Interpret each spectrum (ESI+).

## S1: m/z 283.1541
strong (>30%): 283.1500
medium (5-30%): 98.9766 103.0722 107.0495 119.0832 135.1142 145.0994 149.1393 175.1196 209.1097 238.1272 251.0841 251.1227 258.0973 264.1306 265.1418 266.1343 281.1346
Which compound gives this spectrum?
Mass differences fit H2O to 265.1418. Ion formula probably C15H23O5+. This scan alone may not settle the call. It comes off at 2.5 min.

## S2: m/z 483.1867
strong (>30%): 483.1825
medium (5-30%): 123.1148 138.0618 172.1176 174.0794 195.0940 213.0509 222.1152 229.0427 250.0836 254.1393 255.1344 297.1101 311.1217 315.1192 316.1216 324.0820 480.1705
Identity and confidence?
Ion formula probably C21H32NaO11+. Another ion of the same compound would help confirm this. It comes off at 2.6 min.

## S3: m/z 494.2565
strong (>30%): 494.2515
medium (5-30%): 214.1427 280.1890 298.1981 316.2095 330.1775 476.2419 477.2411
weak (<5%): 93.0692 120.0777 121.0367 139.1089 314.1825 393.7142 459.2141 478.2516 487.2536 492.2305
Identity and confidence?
Mass differences fit H2O to 476.2419, H2O + NH3 to 459.2141. Ion formula probably C20H41NNaO11+. Another ion of the same compound would help confirm this. (p = 0.58). It comes off at 2.6 min.

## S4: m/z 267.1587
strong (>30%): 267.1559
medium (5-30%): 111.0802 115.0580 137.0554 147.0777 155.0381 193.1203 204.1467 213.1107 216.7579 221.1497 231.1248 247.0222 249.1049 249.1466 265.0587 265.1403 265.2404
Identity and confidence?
Mass differences fit H2O to 249.1466. Ion formula probably C15H23O4+. This scan alone may not settle the call. It comes off at 2.6 min.

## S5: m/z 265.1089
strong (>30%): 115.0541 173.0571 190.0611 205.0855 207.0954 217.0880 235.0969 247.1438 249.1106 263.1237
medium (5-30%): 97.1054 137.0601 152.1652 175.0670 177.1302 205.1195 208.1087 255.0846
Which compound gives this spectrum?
Mass differences fit CH2O to 235.0969, C2H4O2 to 205.0855. Ion formula probably C14H17O5+. It comes off at 2.7 min.

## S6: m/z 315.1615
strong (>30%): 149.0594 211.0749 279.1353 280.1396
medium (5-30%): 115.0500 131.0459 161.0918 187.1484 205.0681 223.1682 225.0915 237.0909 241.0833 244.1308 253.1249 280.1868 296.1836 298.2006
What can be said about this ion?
Ion formula probably C19H23O4+. It comes off at 2.7 min.

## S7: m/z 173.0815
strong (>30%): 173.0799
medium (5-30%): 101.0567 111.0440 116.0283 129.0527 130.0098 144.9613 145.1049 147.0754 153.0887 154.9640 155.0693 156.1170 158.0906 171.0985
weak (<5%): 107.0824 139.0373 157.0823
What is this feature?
Mass differences fit H2O to 155.0693. Main product ions: 155.0693 C8H11O3+, 139.0373 C7H7O3+, 129.0527 C6H9O3+, 111.0440 C6H7O2+. Ion formula probably C8H13O4+. It comes off at 2.7 min.

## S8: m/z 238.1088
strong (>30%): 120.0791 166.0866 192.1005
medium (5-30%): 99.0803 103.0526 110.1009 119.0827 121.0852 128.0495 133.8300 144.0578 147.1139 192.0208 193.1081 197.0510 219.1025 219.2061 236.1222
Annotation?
Tentatively N-lactoyl-phenylalanine, CC(O)C(=O)NC(Cc1ccccc1)C(=O)O or a related isomer (C12H15NO4, [M+H]+). Likely class: Carboxylic acids and derivatives. (p = 0.58). It comes off at 2.8 min.
Structure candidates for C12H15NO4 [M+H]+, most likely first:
  N-lactoyl-phenylalanine, CC(O)C(=O)NC(Cc1ccccc1)C(=O)O: 0.22
  3-hydroxypropionyl phenylalanine, O=C(CCO)NC(Cc1ccccc1)C(=O)O: 0.05
  2-[(2-methoxyacetyl)amino]-3-phenylpropanoic acid, COCC(=O)NC(Cc1ccccc1)C(=O)O: 0.03
  something else: 0.70

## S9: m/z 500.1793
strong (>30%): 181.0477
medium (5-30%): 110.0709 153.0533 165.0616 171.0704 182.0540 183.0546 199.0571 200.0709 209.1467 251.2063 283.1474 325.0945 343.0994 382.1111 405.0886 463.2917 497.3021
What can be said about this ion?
Peaks explained: 343.0994 C15H19O9+, 199.0571 C9H11O5+, 181.0477 C9H9O4+. Ion formula probably C22H30NO12+. (p = 0.58). It comes off at 2.8 min.
Structure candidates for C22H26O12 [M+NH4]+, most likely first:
  4-Hydroxy-2-methoxyphenol 1-O-(6-O-syringoyl)glucoside, COc1cc(O)ccc1OC1OC(COC(=O)c2cc(OC)c(O)c(OC)c2)C(O)C(O)C1O: 0.38
  COc1cc(OC2OC(COC(=O)c3cc(OC)c(O)c(OC)c3)C(O)C(O)C2O)ccc1O: 0.06
  something else: 0.56

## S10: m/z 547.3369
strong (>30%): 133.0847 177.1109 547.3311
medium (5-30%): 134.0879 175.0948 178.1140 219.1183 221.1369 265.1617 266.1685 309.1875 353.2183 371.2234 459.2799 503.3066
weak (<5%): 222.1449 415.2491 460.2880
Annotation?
Main product ions: 221.1369 C10H21O5+, 177.1109 C8H17O4+, 133.0847 C6H13O3+. Tentatively dodecaethylene glycol, OCCOCCOCCOCCOCCOCCOCCOCCOCCOCCOCCOCCO (C24H50O13, [M+H]+). Likely class: Organooxygen compounds. (p = 0.69). It comes off at 2.8 min.
Structure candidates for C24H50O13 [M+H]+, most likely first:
  dodecaethylene glycol, OCCOCCOCCOCCOCCOCCOCCOCCOCCOCCOCCOCCO: 0.69
  something else: 0.31

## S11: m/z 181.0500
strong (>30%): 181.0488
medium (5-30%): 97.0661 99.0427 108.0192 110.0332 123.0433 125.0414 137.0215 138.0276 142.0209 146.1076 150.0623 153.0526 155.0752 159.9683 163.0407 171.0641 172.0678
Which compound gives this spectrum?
Peaks explained: 153.0526 C8H9O3+, 123.0433 C7H7O2+, 99.0427 C5H7O2+. Ion formula probably C9H9O4+. Possibly formed in the source. It comes off at 2.9 min.

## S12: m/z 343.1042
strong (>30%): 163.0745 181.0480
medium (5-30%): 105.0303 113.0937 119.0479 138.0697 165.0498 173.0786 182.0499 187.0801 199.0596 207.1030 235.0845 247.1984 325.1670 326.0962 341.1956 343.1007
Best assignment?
Ion C15H19O9+, likely [M+H-H2O]+ of C15H20O10; structure open. This scan alone may not settle the call. (p = 0.77). It comes off at 2.9 min.
Structure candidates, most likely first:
  COc1cc(C(=O)OCC2OC(O)C(O)C(O)C2O)cc(OC)c1O as [M+H-H2O]+: 0.38
  COc1cc2cc(OC)c1OC1OC(COC2=O)C(O)C(O)C1O as [M+H]+: 0.04
  COc1cc(C(=O)OC2C(O)OC(CO)C(O)C2O)cc(OC)c1O as [M+H-H2O]+: 0.03
  something else: 0.55

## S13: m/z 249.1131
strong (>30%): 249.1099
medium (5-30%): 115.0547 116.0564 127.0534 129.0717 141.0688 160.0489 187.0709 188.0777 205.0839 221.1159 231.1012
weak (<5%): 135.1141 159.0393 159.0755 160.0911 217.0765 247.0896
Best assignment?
Mass differences fit H2O to 231.1012, CO to 221.1159. Ion formula probably C14H17O4+. This scan alone may not settle the call. It comes off at 2.9 min.

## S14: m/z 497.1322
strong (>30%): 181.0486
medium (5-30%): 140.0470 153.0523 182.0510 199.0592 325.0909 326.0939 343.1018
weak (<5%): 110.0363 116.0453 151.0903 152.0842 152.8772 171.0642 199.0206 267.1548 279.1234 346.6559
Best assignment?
Peaks explained: 343.1018 C15H19O9+, 181.0486 C9H9O4+, 153.0523 C8H9O3+. Tentatively COc1cc(C(=O)OCC2OC(Oc3cc(C(=O)O)ccc3O)C(O)C(O)C2O)cc(OC)c1O or a related isomer (C22H24O13, [M+H]+). (p = 0.52). It comes off at 2.9 min.

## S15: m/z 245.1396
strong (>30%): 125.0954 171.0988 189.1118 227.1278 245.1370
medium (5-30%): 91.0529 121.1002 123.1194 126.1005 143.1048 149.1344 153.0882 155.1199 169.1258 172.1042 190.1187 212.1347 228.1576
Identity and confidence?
Mass differences fit H2O to 227.1278. Peaks explained: 227.1278 C12H19O4+, 189.1118 C9H17O4+, 171.0988 C9H15O3+, 125.0954 C8H13O+. Tentatively the lipid MG 9:1;O2 (C12H22O6, [M+H-H2O]+). (p = 0.52). It comes off at 3.0 min.

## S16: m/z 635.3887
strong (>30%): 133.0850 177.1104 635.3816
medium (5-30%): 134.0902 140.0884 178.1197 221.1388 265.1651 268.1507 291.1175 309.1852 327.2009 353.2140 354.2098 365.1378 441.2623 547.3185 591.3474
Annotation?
Tentatively HO-PEG14-OH, OCCOCCOCCOCCOCCOCCOCCOCCOCCOCCOCCOCCOCCOCCO (C28H58O15, [M+H]+). (p = 0.60). It comes off at 3.0 min.
Structure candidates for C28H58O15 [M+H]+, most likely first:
  HO-PEG14-OH, OCCOCCOCCOCCOCCOCCOCCOCCOCCOCCOCCOCCOCCOCCO: 0.60
  something else: 0.40

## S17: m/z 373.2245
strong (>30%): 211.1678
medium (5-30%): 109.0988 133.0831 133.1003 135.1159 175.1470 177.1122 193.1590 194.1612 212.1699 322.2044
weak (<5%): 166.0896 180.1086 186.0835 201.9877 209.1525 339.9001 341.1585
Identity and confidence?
Mass differences fit C6H12O6 to 193.1590. Fragment formulas: 211.1678 C13H23O2+, 193.1590 C13H21O+, 135.1159 C10H15+, 109.0988 C8H13+. Tentatively CC1=C(CCC(C)OC2OC(CO)C(O)C(O)C2O)C(C)(C)CC(=O)C1 or a related isomer (C19H32O7, [M+H]+). (p = 0.53). It comes off at 3.1 min.
Structure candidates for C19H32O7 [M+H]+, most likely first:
  CC1=C(CCC(C)OC2OC(CO)C(O)C(O)C2O)C(C)(C)CC(=O)C1: 0.53
  something else: 0.47

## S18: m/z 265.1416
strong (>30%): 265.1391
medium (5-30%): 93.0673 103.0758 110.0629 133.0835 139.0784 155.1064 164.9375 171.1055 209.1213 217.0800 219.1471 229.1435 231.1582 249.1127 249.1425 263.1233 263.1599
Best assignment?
Ion formula probably C15H21O4+. This scan alone may not settle the call. It comes off at 3.1 min.

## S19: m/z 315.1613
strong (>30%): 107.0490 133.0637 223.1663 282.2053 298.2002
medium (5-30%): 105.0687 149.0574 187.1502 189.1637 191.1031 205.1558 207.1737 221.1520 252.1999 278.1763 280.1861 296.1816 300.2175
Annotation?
Ion formula probably C19H23O4+. Some main peaks are unassigned, so the spectrum may be mixed. It comes off at 3.2 min.

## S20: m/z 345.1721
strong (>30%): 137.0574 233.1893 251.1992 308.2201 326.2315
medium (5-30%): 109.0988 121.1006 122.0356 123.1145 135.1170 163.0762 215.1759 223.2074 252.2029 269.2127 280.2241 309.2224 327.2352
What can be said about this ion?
Ion formula probably C20H25O5+. This scan alone may not settle the call. Some main peaks are unassigned, so the spectrum may be mixed. It comes off at 3.2 min.

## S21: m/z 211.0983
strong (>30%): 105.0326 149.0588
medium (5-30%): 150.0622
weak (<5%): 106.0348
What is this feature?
Fragments: 149.0588 C9H9O2+, 105.0326 C7H5O+. Tentatively 2-(2-Hydroxyethoxy)ethyl benzoate, O=C(OCCOCCO)c1ccccc1 (C11H14O4, [M+H]+). (p = 0.57). It comes off at 3.3 min.
Structure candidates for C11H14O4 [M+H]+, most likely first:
  2-(2-Hydroxyethoxy)ethyl benzoate, O=C(OCCOCCO)c1ccccc1: 0.57
  2-(1-hydroxyethoxy)ethyl benzoate, CC(O)OCCOC(=O)c1ccccc1: 0.04
  something else: 0.39

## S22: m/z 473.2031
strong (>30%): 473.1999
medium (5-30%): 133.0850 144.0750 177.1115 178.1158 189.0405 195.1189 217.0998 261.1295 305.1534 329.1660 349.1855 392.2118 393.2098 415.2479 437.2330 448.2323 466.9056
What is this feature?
Ion formula probably C20H34NaO11+. Another ion of the same compound would help confirm this. It comes off at 3.5 min.

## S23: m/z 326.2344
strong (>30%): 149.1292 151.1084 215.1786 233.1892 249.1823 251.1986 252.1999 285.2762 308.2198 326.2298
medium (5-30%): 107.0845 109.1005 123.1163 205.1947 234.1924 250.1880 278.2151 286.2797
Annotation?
Ion formula probably C18H32NO4+. This scan alone may not settle the call. (p = 0.74). It comes off at 3.5 min.

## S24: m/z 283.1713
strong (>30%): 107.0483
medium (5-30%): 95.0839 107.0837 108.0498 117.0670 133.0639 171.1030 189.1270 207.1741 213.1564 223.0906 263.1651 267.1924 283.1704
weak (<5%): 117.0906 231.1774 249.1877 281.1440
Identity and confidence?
Ion formula probably C19H23O2+. (p = 0.71). It comes off at 3.6 min.

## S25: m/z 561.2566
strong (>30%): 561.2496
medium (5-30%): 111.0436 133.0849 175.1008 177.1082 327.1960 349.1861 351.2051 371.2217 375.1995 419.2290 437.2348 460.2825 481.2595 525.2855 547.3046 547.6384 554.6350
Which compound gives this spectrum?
Ion formula probably C24H42NaO13+. Another ion of the same compound would help confirm this. It comes off at 3.6 min.

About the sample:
Sample origin: Homo sapiens
Acquired on: maXis
Material: skin swab
Project: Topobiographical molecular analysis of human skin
